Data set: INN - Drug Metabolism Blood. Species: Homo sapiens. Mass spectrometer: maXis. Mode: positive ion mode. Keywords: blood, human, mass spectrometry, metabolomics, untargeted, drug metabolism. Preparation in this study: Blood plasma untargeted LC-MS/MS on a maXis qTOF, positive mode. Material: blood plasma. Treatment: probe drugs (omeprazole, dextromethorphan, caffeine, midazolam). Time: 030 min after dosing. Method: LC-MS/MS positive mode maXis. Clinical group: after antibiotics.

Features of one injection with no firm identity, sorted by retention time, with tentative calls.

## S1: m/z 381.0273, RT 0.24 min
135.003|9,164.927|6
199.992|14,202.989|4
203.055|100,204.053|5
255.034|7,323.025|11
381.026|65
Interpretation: Tentative formulas, best first: C10H14N4O8PS+ (score 0.10, explains 81%). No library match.

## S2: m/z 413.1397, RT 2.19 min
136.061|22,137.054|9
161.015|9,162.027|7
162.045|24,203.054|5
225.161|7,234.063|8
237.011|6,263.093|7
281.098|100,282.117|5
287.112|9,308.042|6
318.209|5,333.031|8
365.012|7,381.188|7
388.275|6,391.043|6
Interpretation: Likely N6-Threonylcarbamoyladenosine, CC(O)C(NC(=O)Nc1ncnc2c1ncn2C1OC(CO)C(O)C1O)C(=O)O (C15H20N6O8, [M+H]+). Class: Purine nucleosides.
Ranked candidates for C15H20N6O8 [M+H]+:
- 0.71 N6-Threonylcarbamoyladenosine, CC(O)C(NC(=O)Nc1ncnc2c1ncn2C1OC(CO)C(O)C1O)C(=O)O
- 0.29 something else
Peaks:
- 225.161 = C12H21N2O2+ (loss of C3N4O6)
- 237.011 = C4H5N4O8+ (loss of C11H16N2)

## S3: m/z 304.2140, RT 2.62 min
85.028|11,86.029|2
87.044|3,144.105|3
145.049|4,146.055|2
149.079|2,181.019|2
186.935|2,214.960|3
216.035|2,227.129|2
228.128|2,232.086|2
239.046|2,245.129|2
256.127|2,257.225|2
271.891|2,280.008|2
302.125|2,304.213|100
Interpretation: Ion formula C15H30NO5+; adduct and structure open. This scan alone may not settle the call.

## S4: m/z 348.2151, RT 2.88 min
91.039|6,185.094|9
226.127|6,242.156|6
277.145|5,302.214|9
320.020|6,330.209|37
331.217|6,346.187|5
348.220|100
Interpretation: Tentative formulas, best first: C20H30NO4+ (score 0.56, explains 76%). The first would be C20H29NO4 as [M+H]+. Assuming C20H30NO4+: main product ions: 330.209 C20H28NO3+, 302.214 C19H28NO2+, 277.145 C16H21O4+, 242.156 C16H20NO+, 185.094 C13H13O+, 91.039 C3H7O3+. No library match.

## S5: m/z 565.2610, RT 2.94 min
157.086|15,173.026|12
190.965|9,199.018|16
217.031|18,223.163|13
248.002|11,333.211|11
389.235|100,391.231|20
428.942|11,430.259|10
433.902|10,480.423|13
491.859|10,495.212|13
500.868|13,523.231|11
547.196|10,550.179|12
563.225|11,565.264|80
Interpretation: Ion C27H42NaO11+, likely [M+Na]+ of C27H42O11; structure open. Another ion of the same compound would help confirm this.
Peaks:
- 157.086 = C8H13O3+
- 217.031 = C6H10NaO7+
- 389.235 = C23H33O5+ (loss of C4H9NaO6)
- 565.264 = C27H42NaO11+ precursor

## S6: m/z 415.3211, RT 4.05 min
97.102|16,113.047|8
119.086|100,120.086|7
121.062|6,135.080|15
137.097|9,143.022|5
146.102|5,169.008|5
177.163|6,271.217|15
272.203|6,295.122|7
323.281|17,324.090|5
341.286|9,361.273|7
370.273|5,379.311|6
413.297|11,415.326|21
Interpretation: Best ion formula, uncertain: C27H43O3+.
Peaks:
- 97.102 = C7H13+
- 119.086 = C9H11+
- 135.080 = C9H11O+
- 137.097 = C9H13O+
- 177.163 = C13H21+
- 341.286 = C24H37O+ (loss of C3H6O2)
- 361.273 = C23H37O3+ (loss of C4H6)

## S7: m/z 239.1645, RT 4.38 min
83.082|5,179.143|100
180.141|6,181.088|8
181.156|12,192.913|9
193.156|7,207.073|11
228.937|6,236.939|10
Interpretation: Neutral losses: C2H4O2 to 179.143. Tentative formulas, best first: C14H23O3+ (score 0.55, explains 36%). The first would be C14H22O3 as [M+H]+. Assuming C14H23O3+: assigned ions: 181.088 C10H13O3+, 179.143 C12H19O+. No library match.

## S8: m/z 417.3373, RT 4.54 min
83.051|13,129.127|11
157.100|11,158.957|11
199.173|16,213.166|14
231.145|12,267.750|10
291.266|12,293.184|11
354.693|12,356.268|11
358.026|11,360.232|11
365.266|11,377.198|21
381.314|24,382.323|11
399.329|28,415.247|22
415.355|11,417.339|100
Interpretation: Best ion formula, uncertain: C27H45O3+.

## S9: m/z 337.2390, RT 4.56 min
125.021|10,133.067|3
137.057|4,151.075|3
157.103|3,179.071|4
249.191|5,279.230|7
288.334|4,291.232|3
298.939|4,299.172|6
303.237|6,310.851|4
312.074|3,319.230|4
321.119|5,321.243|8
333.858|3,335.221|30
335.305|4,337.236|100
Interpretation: Best ion formula, uncertain: C20H33O4+. Another ion of the same compound would help confirm this.

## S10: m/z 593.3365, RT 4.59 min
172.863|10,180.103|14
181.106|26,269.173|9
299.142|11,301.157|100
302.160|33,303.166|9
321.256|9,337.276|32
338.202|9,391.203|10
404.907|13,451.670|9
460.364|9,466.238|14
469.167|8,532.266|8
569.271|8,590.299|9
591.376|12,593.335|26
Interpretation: Best ion formula, uncertain: C33H45N4O6+. This scan alone may not settle the call.
Peaks:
- 180.103 = C10H14NO2+
- 391.203 = C24H27N2O3+
- 532.266 = C32H38NO6+ (loss of CH7N3)
- 593.335 = C33H45N4O6+ precursor

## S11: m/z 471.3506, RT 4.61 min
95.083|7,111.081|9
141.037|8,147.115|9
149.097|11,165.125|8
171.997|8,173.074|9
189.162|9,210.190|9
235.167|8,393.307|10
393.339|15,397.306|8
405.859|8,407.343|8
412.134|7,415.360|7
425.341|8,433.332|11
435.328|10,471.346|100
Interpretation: Best ion formula, uncertain: C30H47O4+.

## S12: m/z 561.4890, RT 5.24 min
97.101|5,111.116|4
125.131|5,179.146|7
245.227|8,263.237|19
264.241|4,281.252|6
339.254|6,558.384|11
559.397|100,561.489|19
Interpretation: Best ion formula, uncertain: C36H65O4+. This scan alone may not settle the call.

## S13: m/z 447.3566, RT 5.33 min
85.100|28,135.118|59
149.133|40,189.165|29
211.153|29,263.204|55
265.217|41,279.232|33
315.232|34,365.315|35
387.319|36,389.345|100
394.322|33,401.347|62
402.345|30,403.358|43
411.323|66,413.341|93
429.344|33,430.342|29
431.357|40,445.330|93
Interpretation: Neutral losses: H2O to 429.344, CH2O2 to 401.347. Low-mass fragments fit 149.133 C11H17+, 135.118 C10H15+, 85.100 C6H13+. Formula: undetermined. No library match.

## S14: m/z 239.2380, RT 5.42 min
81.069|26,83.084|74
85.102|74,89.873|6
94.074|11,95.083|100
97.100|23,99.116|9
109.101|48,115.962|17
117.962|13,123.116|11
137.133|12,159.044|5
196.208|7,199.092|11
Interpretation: Ion formula C16H31O+; adduct and structure open. Class: Fatty Acyls.
Peaks:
- 81.069 = C6H9+ (loss of C10H22O)
- 83.084 = C6H11+ (loss of C10H20O)
- 85.102 = C6H13+ (loss of C10H18O)
- 97.100 = C7H13+ (loss of C9H18O)
- 99.116 = C7H15+ (loss of C9H16O)
- 109.101 = C8H13+ (loss of C8H18O)
- 123.116 = C9H15+ (loss of C7H16O)
- 137.133 = C10H17+ (loss of C6H14O)

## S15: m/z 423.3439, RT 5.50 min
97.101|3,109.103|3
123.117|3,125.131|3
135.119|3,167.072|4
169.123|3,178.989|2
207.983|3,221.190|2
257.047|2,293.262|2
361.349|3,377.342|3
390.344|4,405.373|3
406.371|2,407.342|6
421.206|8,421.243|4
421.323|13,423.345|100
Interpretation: Low-mass fragments fit 135.119 C10H15+, 97.101 C7H13+. Formula: undetermined. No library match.

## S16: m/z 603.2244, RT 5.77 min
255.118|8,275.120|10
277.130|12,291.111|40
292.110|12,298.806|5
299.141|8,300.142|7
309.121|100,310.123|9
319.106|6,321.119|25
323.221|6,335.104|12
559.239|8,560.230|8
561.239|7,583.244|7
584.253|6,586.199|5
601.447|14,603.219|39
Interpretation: Tentative formulas, best first: C35H31N4O6+ (score 0.16, explains 76%). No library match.

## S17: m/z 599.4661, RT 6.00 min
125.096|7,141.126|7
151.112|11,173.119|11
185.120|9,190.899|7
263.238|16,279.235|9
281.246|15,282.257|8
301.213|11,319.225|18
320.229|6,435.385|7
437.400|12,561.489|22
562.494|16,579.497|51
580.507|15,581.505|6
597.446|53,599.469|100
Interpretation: Best ion formula, uncertain: C36H64NaO5+. Another ion of the same compound would help confirm this.

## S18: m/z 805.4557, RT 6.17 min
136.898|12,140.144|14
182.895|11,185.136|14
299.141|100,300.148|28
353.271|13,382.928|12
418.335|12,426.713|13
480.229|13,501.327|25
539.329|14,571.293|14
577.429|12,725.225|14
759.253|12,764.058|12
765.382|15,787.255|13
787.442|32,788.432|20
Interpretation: Neutral losses: NH3 to 788.432, H2O to 787.442. Low-mass fragments fit 140.144 C9H18N+. Formula: undetermined. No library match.
